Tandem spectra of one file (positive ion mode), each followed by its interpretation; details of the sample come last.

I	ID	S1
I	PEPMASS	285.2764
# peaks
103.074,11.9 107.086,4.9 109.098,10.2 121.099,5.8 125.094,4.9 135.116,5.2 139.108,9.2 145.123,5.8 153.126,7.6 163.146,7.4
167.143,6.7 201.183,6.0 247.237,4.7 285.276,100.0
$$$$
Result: Main product ions: 153.126 C10H17O+, 103.074 C5H11O2+. Ion formula probably C18H37O2+. Retention time: 0.9 min.

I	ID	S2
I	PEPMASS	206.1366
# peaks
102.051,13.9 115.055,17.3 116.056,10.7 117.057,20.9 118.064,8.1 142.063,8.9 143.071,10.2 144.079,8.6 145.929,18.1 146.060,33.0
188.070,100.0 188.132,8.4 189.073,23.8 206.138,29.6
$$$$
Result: Ion formula probably C9H20NO4+. This scan alone may not settle the call. Some main peaks are unassigned, so the spectrum may be mixed. Retention time: 1.0 min.

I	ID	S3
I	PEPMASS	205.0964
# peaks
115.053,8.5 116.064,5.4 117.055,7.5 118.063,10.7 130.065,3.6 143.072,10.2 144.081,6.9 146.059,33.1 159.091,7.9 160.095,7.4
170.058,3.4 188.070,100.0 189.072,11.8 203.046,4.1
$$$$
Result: Mass differences fit NH3 to 188.070. Peaks explained: 188.070 C11H10NO2+, 159.091 C10H11N2+, 146.059 C9H8NO+, 144.081 C10H10N+, 118.063 C8H8N+, 115.053 C9H7+. [M+H]+ of C11H12N2O2, probably Tryptophan, NC(Cc1c[nH]c2ccccc12)C(=O)O. Likely class: Indoles and derivatives. Retention time: 1.3 min.
Possible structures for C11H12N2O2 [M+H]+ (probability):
Tryptophan, NC(Cc1c[nH]c2ccccc12)C(=O)O (0.80)
none of these (0.20)

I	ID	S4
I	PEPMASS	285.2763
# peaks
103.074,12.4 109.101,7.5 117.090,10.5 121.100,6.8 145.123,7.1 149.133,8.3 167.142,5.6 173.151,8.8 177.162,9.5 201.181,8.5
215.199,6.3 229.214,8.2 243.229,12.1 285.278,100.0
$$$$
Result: Mass differences fit C3H6 to 243.229, C4H8 to 229.214. Ion formula probably C18H37O2+. This scan alone may not settle the call. Retention time: 1.7 min.

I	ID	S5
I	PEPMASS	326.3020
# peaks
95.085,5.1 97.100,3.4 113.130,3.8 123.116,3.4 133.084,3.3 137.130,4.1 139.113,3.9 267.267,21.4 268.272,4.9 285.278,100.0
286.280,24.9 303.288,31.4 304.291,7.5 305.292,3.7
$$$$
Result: Composition C20H40NO2+; not identified further. This scan alone may not settle the call. Retention time: 2.1 min.

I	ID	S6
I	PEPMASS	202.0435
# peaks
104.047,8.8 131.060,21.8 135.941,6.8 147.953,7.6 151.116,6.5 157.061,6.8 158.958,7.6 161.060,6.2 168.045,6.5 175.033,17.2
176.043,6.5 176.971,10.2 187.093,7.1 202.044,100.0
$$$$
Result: Mass differences fit HCN to 175.033. Peaks explained: 175.033 C9H7N2S+, 131.060 C8H7N2+. [M+H]+ of C10H7N3S, probably Thiabendazole, c1ccc2[nH]c(-c3cscn3)nc2c1. Retention time: 2.1 min.

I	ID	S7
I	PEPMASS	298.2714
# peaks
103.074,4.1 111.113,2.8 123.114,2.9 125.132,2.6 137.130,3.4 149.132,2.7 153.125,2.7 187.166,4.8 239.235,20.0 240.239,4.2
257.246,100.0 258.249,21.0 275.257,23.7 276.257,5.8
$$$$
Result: Ion formula probably C18H36NO2+. This scan alone may not settle the call. Retention time: 2.2 min.

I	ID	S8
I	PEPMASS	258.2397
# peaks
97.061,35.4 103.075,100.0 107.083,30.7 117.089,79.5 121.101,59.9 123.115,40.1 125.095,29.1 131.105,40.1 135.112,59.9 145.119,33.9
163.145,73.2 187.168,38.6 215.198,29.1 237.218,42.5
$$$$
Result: Ion formula probably C15H32NO2+. This scan alone may not settle the call. Retention time: 2.2 min.

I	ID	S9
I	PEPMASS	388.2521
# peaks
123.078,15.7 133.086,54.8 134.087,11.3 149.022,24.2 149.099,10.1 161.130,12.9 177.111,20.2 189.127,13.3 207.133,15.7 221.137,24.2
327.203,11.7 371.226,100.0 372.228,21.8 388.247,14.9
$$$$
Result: Mass differences fit NH3 to 371.226. [M+NH4]+ of C16H34O9, probably Octaethylene glycol, OCCOCCOCCOCCOCCOCCOCCOCCO. Likely class: Organooxygen compounds. This scan alone may not settle the call. Retention time: 2.5 min.
Possible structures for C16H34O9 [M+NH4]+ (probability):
Octaethylene glycol, OCCOCCOCCOCCOCCOCCOCCOCCO (0.74)
none of these (0.26)

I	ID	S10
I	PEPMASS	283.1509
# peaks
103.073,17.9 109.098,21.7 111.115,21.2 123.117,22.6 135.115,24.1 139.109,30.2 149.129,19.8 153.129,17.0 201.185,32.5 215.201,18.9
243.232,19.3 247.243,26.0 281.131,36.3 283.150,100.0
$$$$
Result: Ion formula probably C15H23O5+. This scan alone may not settle the call. Some main peaks are unassigned, so the spectrum may be mixed. Retention time: 2.5 min.

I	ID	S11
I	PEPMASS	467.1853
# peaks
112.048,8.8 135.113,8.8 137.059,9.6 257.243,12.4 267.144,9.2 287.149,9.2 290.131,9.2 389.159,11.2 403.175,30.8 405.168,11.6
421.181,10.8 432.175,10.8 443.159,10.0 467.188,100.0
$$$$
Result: Mass differences fit CH2O2 to 421.181. Ion formula probably C21H32NaO10+. Another ion of the same compound would help confirm this. Retention time: 2.5 min.

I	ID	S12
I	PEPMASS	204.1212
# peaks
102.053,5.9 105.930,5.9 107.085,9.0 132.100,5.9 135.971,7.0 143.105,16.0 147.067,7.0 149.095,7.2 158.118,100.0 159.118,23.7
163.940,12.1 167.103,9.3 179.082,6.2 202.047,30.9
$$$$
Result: Assigned ions: 158.118 C8H16NO2+, 143.105 C8H15O2+, 107.085 C8H11+, 102.053 C4H8NO2+. Ion formula probably C9H18NO4+. Retention time: 2.6 min.

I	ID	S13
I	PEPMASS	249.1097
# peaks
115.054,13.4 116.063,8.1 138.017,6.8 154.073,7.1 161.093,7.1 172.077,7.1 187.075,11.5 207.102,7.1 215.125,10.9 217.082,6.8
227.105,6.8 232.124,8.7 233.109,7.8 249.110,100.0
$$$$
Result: Mass differences fit CH4O to 217.082. Ion formula probably C14H17O4+. This scan alone may not settle the call. Retention time: 2.7 min.

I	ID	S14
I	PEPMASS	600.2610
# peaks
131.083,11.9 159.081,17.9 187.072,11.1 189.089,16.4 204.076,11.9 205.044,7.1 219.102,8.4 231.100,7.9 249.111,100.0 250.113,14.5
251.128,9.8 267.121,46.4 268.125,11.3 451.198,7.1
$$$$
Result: Assigned ions: 267.121 C14H19O5+, 249.111 C14H17O4+, 189.089 C12H13O2+, 159.081 C11H11O+. [M+NH4]+ of C28H38O13; a weak lead is Lyoniresinol 9'-glucoside, COc1cc(C2c3c(cc(OC)c(O)c3OC)CC(CO)C2COC2OC(CO)C(O)C(O)C2O)cc(OC)c1O or something close to it. Retention time: 2.7 min.
Possible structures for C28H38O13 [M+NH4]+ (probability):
Lyoniresinol 9'-glucoside, COc1cc(C2c3c(cc(OC)c(O)c3OC)CC(CO)C2COC2OC(CO)C(O)C(O)C2O)cc(OC)c1O (0.65)
Lyoniresinol 9-glucoside, COc1cc(C2c3c(cc(OC)c(O)c3OC)CC(COC3OC(CO)C(O)C(O)C3O)C2CO)cc(OC)c1O (0.17)
none of these (0.18)

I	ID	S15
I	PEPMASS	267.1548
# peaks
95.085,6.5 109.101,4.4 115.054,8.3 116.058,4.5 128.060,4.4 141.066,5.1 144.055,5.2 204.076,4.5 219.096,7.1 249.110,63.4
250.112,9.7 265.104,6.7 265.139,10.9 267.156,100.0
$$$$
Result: Ion formula probably C13H24NaO4+. This scan alone may not settle the call. Retention time: 2.7 min.

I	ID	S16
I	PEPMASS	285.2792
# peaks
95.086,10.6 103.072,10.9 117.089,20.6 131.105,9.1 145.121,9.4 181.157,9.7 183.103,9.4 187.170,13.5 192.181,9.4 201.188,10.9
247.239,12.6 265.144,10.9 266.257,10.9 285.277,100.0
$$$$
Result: Ion formula probably C18H37O2+. This scan alone may not settle the call. Retention time: 2.8 min.

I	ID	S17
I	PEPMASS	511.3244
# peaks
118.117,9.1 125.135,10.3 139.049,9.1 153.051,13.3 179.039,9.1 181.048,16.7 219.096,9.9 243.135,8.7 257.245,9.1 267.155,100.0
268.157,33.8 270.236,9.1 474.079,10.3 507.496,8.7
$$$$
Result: Composition C26H48NaO8+; not identified further. This scan alone may not settle the call. Retention time: 3.0 min.

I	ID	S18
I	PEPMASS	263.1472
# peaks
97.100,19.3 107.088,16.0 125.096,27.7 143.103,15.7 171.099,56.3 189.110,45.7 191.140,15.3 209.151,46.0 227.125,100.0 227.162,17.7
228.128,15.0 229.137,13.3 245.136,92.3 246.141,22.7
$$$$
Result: Mass differences fit H2O to 245.136, 2 H2O to 227.125. Peaks explained: 245.136 C12H21O5+, 227.125 C12H19O4+, 171.099 C9H15O3+. Tentatively the lipid MG 9:1;O2 (C12H22O6, [M+H]+). Retention time: 3.0 min.

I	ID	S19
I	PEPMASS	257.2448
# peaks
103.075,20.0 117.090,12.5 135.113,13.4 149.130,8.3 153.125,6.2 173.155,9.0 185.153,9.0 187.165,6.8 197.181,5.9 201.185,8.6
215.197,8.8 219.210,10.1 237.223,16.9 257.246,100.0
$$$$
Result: Mass differences fit C3H6 to 215.197. Ion formula probably C16H33O2+. This scan alone may not settle the call. Retention time: 3.0 min.

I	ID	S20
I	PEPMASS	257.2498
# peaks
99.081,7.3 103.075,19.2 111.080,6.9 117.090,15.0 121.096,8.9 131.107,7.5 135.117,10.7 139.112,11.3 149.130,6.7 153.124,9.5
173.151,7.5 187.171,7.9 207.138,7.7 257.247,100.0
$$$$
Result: Fragment formulas: 173.151 C10H21O2+, 139.112 C9H15O+, 135.117 C10H15+, 131.107 C7H15O2+, 117.090 C6H13O2+, 103.075 C5H11O2+. C16H33O2+; most likely C16H32O2 as [M+H]+. No structure assigned. Retention time: 3.1 min.

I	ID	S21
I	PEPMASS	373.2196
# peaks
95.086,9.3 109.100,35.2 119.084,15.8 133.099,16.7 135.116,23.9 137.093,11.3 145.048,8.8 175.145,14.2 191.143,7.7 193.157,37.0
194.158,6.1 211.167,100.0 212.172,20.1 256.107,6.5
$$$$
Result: Mass differences fit C6H10O5 to 211.167, C6H12O6 to 193.157. Fragments: 211.167 C13H23O2+, 193.157 C13H21O+, 135.116 C10H15+, 133.099 C10H13+, 119.084 C9H11+, 109.100 C8H13+. [M+H]+ of C19H32O7; a weak lead is CC1=C(CCC(C)OC2OC(CO)C(O)C(O)C2O)C(C)(C)CC(=O)C1 or something close to it. Likely class: Fatty Acyls. Retention time: 3.1 min.
Possible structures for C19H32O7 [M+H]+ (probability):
CC1=C(CCC(C)OC2OC(CO)C(O)C(O)C2O)C(C)(C)CC(=O)C1 (0.52)
none of these (0.48)

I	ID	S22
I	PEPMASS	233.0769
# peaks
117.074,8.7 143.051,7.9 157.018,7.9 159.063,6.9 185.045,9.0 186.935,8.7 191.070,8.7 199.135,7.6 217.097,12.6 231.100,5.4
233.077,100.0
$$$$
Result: Composition C11H14NaO4+; not identified further. Another ion of the same compound would help confirm this. Retention time: 3.2 min.

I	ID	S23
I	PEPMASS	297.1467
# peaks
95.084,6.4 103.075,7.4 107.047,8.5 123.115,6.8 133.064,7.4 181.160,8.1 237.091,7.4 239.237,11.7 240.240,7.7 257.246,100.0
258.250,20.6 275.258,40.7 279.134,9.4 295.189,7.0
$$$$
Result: Ion formula probably C19H21O3+. This scan alone may not settle the call. Some main peaks are unassigned, so the spectrum may be mixed. Retention time: 3.2 min.

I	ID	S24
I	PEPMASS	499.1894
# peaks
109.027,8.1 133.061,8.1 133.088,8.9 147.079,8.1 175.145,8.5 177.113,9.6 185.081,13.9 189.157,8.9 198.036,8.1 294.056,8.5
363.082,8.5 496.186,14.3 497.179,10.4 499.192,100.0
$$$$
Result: Ion formula probably C25H32NaO9+. Another ion of the same compound would help confirm this. Retention time: 3.2 min.

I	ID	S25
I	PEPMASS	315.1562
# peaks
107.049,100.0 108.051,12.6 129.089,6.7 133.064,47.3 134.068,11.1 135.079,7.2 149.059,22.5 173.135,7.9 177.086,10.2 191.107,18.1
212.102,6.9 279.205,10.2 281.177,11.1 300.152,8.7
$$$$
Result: Assigned ions: 133.064 C9H9O+, 107.049 C7H7O+. Ion formula probably C19H23O4+. Retention time: 3.2 min.

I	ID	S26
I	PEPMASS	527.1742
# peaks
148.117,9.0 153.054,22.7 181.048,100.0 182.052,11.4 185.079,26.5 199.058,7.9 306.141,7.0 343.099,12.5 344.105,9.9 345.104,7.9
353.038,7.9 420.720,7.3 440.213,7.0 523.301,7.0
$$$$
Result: Main product ions: 343.099 C15H19O9+, 185.079 C9H13O4+, 181.048 C9H9O4+, 153.054 C8H9O3+. Ion formula probably C24H31O13+. Retention time: 3.2 min.
Possible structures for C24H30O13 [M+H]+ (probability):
COc1cc(C(=O)OCC2OC(Oc3cc(OC)c(OC)c(OC)c3)C(O)C(O)C2O)cc(OC)c1O (0.17)
none of these (0.83)

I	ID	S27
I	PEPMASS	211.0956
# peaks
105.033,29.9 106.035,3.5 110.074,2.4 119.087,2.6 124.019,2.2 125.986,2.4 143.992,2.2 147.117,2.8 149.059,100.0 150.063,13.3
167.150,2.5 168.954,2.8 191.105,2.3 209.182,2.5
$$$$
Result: C11H15O4+; most likely C11H14O4 as [M+H]+. No structure assigned. This scan alone may not settle the call. Retention time: 3.3 min.
Possible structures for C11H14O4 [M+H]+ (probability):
2-(2-Hydroxyethoxy)ethyl benzoate, O=C(OCCOCCO)c1ccccc1 (0.40)
2-(1-hydroxyethoxy)ethyl benzoate, CC(O)OCCOC(=O)c1ccccc1 (0.03)
none of these (0.57)

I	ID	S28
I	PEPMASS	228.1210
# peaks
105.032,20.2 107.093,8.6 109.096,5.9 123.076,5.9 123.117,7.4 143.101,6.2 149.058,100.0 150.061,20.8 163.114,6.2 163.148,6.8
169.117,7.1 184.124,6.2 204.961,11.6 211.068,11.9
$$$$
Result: [M+NH4]+ of C11H14O4, probably 2-(2-Hydroxyethoxy)ethyl benzoate, O=C(OCCOCCO)c1ccccc1. Likely class: Benzene and substituted derivatives. This scan alone may not settle the call. Retention time: 3.3 min.
Possible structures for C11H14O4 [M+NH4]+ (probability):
2-(2-Hydroxyethoxy)ethyl benzoate, O=C(OCCOCCO)c1ccccc1 (0.73)
none of these (0.27)

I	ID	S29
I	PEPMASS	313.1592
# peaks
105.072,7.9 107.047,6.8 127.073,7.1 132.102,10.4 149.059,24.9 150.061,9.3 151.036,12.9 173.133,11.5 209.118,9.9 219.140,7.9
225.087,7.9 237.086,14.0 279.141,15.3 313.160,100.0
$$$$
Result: Ion formula probably C14H26NaO6+. Another ion of the same compound would help confirm this. Retention time: 3.3 min.

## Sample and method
Organism: Homo sapiens
MS platform: maXis
Run details: material: skin swab
Project: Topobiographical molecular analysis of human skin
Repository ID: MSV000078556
